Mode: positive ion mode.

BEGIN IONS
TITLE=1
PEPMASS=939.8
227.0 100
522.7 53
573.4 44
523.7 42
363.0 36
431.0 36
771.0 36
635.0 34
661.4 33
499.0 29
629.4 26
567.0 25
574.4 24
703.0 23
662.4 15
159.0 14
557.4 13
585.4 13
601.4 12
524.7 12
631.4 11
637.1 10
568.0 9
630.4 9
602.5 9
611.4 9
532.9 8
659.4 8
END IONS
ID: Tentative composition C60H108NO6+. The selected precursor is its M+1 isotope peak. RT = 12.3 min

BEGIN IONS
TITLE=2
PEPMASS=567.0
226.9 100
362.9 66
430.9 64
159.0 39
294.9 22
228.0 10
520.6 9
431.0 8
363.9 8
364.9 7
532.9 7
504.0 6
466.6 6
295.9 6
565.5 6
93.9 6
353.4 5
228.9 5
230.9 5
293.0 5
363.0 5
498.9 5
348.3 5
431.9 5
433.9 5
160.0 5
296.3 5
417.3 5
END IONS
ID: Likely inorganic or metal-containing ion. This scan alone may not settle the call. RT = 12.5 min

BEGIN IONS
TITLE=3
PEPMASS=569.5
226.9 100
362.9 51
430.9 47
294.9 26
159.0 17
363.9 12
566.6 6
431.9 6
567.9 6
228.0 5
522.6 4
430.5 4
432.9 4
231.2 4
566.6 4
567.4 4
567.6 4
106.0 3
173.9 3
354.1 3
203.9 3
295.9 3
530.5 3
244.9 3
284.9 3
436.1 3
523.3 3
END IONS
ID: Likely inorganic or metal-containing ion. RT = 11.6 min

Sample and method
Source: Cyanobacteria
Acquired on: maXis
Preparation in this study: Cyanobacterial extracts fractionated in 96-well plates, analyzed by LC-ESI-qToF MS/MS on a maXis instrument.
Method: LC-ESI-qToF MS/MS, maXis
Study: Cyanobacteria
